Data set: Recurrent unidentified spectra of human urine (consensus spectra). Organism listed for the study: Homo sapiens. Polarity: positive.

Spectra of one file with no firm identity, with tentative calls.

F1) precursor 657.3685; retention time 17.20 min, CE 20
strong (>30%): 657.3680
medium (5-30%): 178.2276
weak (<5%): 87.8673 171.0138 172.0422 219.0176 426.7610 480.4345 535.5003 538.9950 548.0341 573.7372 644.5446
Best ion formula, uncertain: C28H58NaO15+. Another ion of the same compound would help confirm this.

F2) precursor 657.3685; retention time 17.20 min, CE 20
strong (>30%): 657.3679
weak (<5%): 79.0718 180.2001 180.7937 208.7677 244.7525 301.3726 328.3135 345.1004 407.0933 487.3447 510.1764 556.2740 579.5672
Best ion formula, uncertain: C28H58NaO15+. Another ion of the same compound would help confirm this.

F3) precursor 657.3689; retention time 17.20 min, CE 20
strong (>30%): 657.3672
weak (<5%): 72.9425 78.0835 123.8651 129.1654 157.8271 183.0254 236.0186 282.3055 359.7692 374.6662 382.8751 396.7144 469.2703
Best ion formula, uncertain: C28H58NaO15+. Another ion of the same compound would help confirm this.

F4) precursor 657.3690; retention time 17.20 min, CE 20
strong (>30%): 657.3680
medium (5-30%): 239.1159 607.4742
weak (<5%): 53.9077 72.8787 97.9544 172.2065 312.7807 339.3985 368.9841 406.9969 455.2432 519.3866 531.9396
Best ion formula, uncertain: C28H58NaO15+. Another ion of the same compound would help confirm this.

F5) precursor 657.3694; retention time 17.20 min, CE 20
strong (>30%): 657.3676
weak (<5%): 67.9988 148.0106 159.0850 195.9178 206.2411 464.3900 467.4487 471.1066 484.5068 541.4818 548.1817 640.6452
Best ion formula, uncertain: C28H58NaO15+. Another ion of the same compound would help confirm this.

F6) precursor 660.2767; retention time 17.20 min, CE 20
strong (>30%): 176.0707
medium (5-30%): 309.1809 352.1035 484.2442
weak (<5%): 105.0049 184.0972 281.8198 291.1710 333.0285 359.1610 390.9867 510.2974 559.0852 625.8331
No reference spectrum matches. Tentative formulas, best first: C32H42N3O12+, score 0.11. Losses from the precursor: C6H8O6 to 484.2442.

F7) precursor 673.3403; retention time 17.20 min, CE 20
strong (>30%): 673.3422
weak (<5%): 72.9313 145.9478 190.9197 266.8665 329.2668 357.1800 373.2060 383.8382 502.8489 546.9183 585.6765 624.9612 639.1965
Best ion formula, uncertain: C28H58KO15+. Another ion of the same compound would help confirm this.

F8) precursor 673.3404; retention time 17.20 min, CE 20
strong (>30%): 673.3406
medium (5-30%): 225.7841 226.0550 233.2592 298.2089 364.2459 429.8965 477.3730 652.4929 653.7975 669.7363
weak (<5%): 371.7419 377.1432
Best ion formula, uncertain: C28H58KO15+. Another ion of the same compound would help confirm this.

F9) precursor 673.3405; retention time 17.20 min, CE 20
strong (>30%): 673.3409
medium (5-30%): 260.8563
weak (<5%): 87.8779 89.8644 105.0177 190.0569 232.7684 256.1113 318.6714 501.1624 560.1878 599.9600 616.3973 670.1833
Best ion formula, uncertain: C28H58KO15+. Another ion of the same compound would help confirm this.

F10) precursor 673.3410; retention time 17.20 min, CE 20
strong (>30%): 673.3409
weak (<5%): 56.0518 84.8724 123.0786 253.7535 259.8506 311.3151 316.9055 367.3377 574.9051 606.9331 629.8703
Best ion formula, uncertain: C28H58KO15+. Another ion of the same compound would help confirm this.

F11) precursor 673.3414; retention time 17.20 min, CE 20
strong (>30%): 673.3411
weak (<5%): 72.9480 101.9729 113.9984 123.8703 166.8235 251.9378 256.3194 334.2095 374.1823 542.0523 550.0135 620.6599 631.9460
Best ion formula, uncertain: C28H58KO15+. Another ion of the same compound would help confirm this.

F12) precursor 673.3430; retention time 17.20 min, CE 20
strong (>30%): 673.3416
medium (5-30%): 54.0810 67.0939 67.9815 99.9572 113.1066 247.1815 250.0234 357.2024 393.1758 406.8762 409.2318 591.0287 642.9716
Best ion formula, uncertain: C28H58KO15+. Another ion of the same compound would help confirm this.

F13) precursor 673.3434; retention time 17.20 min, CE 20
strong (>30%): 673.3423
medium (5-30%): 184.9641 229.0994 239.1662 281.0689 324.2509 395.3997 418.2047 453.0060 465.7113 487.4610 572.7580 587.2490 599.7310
Best ion formula, uncertain: C28H58KO15+. Another ion of the same compound would help confirm this.

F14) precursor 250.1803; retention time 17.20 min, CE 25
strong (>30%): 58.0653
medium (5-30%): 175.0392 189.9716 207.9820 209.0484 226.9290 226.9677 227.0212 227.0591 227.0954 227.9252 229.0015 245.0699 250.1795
Best ion formula, uncertain: C15H24NO2+.
Possible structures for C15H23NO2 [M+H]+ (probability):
  N,O-Desmethyltramadol, CN(C)CC1CCCCC1(O)c1cccc(O)c1: 0.42
  COc1cccc(C2(O)CCCC2CN(C)C)c1: 0.04
  something else: 0.54
Peak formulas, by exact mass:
  m/z 58.0653 C3H8N+ (C12H16O2 lost)
  m/z 250.1795 C15H24NO2+ precursor

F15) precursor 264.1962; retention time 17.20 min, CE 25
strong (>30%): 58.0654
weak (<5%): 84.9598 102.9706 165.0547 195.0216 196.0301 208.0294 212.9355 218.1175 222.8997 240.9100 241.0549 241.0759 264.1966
[M+H]+ of C16H25NO2; a weak lead is Tramadol, COc1cccc(C2(O)CCCCC2CN(C)C)c1 or something close to it. This scan alone may not settle the call.
Possible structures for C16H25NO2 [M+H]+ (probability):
  Tramadol, COc1cccc(C2(O)CCCCC2CN(C)C)c1: 0.41
  Desvenlafaxine, CN(C)CC(c1ccc(O)cc1)C1(O)CCCCC1: 0.13
  CC1CCCC(CN(C)C)C1(O)c1cccc(O)c1: 0.04
  CC1CCC(CN(C)C)C(O)(c2cccc(O)c2)C1: 0.03
  something else: 0.39
Peak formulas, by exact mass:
  m/z 58.0654 C3H8N+
  m/z 264.1966 C16H26NO2+ precursor

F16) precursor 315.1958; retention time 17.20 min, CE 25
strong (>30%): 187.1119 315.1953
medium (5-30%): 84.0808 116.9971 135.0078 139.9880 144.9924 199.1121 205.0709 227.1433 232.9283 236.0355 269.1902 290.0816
Ion C20H27O3+, likely [M+H]+ of C20H26O3; structure open. Class: Prenol lipids.
Possible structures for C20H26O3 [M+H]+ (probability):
  CC(C)c1ccc2c(c1)C(=O)CC1C(C)(C(=O)O)CCCC21C: 0.33
  CC(C)c1ccc2c(c1)C(=O)CC1C(C)(OC=O)CCCC21C: 0.04
  something else: 0.63
Peak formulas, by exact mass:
  m/z 187.1119 C13H15O+ (C7H12O2 lost)
  m/z 199.1121 C14H15O+ (C6H12O2 lost)
  m/z 227.1433 C16H19O+ (C4H8O2 lost)
  m/z 269.1902 C19H25O+ (CH2O2 lost)
  m/z 315.1953 C20H27O3+ precursor

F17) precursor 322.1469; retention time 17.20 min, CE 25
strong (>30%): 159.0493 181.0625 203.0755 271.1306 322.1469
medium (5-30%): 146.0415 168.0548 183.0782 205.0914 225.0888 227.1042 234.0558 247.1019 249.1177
Probably not a sample metabolite as such: calcium adduct ion, CaC17H25NONa+.

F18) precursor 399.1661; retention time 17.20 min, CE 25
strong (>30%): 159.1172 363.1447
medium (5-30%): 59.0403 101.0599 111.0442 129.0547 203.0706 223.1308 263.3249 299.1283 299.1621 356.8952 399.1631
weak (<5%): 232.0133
Ion C19H27O9+, likely [M+H]+ of C19H26O9; structure open. This scan alone may not settle the call.
Peak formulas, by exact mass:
  m/z 101.0599 C5H9O2+
  m/z 111.0442 C6H7O2+
  m/z 129.0547 C6H9O3+
  m/z 159.1172 C12H15+
  m/z 203.0706 C12H11O3+ (C7H16O6 lost)
  m/z 299.1283 C18H19O4+ (CH8O5 lost)
  m/z 363.1447 C19H23O7+ (2 H2O lost)
  m/z 399.1631 C19H27O9+ precursor

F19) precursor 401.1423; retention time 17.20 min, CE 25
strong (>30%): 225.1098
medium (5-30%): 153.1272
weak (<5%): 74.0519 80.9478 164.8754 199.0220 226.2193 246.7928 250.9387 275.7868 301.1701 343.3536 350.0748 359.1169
Ion C16H26NaO10+, likely [M+Na]+ of C16H26O10; structure open. This scan alone may not settle the call.
Peak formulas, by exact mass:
  m/z 153.1272 C10H17O+
  m/z 225.1098 C10H18NaO4+ (C6H8O6 lost)

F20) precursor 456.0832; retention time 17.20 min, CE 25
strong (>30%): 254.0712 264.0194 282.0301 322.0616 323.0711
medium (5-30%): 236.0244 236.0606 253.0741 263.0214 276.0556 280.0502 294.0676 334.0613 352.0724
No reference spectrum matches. No confident formula.

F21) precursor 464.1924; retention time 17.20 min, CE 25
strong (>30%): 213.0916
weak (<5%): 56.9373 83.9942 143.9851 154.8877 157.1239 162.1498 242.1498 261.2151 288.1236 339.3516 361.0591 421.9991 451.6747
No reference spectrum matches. Tentative formulas, best first: C23H30NO9+, score 0.42.

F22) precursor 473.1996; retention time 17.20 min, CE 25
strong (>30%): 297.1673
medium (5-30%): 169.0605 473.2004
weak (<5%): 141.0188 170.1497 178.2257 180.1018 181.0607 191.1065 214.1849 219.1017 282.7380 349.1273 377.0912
Best ion formula, uncertain: C20H34NaO11+. This scan alone may not settle the call.
Peak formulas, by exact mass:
  m/z 297.1673 C14H26NaO5+ (C6H8O6 lost)
  m/z 473.2004 C20H34NaO11+ precursor

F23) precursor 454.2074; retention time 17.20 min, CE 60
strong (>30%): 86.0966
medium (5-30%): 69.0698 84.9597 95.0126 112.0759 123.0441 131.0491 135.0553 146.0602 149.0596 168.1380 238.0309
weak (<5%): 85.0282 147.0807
Ion C22H32NO9+, likely [M+H]+ of C22H31NO9; structure open.
Peak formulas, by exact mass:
  m/z 69.0698 C5H9+
  m/z 85.0282 C4H5O2+
  m/z 86.0966 C5H12N+
  m/z 95.0126 C5H3O2+
  m/z 112.0759 C6H10NO+
  m/z 123.0441 C7H7O2+
  m/z 131.0491 C9H7O+
  m/z 146.0602 C9H8NO+
  m/z 147.0807 C10H11O+
  m/z 149.0596 C9H9O2+
  m/z 168.1380 C10H18NO+

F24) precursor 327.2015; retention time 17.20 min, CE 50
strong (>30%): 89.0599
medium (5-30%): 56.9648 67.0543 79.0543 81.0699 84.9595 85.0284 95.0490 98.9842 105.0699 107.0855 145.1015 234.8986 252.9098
Tentatively heptaethylene glycol, OCCOCCOCCOCCOCCOCCOCCO (C14H30O8, [M+H]+). Class: Organooxygen compounds.
Possible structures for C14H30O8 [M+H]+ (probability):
  heptaethylene glycol, OCCOCCOCCOCCOCCOCCOCCO: 0.60
  something else: 0.40
Peak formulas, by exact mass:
  m/z 67.0543 C5H7+
  m/z 79.0543 C6H7+
  m/z 81.0699 C6H9+
  m/z 85.0284 C4H5O2+
  m/z 89.0599 C4H9O2+
  m/z 95.0490 C6H7O+
  m/z 105.0699 C8H9+
  m/z 107.0855 C8H11+
  m/z 145.1015 C11H13+ (C3H18O8 lost)

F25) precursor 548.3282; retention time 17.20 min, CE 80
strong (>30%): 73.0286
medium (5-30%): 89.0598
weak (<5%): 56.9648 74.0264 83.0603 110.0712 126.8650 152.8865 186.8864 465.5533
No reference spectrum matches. No confident formula. By mass alone: 89.0598 C4H9O2+, 73.0286 C3H5O2+.

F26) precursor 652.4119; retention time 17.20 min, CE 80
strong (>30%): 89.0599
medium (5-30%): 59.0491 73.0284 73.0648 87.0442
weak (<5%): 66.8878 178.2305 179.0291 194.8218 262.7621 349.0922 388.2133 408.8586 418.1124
Tentatively HO-PEG14-OH, OCCOCCOCCOCCOCCOCCOCCOCCOCCOCCOCCOCCOCCOCCO (C28H58O15, [M+NH4]+). Class: Organooxygen compounds.
Possible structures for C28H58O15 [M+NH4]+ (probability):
  HO-PEG14-OH, OCCOCCOCCOCCOCCOCCOCCOCCOCCOCCOCCOCCOCCOCCO: 0.62
  something else: 0.38
Peak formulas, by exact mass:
  m/z 59.0491 C3H7O+
  m/z 73.0284 C3H5O2+
  m/z 73.0648 C4H9O+
  m/z 87.0442 C4H7O2+
  m/z 89.0599 C4H9O2+

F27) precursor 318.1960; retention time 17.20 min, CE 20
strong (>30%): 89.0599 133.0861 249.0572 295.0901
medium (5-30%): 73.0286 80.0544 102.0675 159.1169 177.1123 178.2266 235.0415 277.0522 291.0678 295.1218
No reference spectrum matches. No confident formula. By mass alone: 159.1169 C12H15+, 89.0599 C4H9O2+, 73.0286 C3H5O2+. Commonly read as 89.0599 (polyethylene glycol unit), though other structures fit.

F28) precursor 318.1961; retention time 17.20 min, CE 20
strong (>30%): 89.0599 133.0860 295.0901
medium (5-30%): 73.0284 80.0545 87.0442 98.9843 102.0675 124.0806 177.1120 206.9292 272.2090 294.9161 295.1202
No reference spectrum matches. No confident formula. By mass alone: 89.0599 C4H9O2+, 87.0442 C4H7O2+, 73.0284 C3H5O2+. Commonly read as 89.0599 (polyethylene glycol unit), though other structures fit.

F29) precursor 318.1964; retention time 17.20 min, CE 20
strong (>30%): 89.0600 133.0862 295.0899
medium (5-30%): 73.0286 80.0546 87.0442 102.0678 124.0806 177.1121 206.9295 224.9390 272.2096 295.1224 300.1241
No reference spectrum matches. No confident formula. By mass alone: 89.0600 C4H9O2+, 87.0442 C4H7O2+, 73.0286 C3H5O2+. Commonly read as 89.0600 (polyethylene glycol unit), though other structures fit.
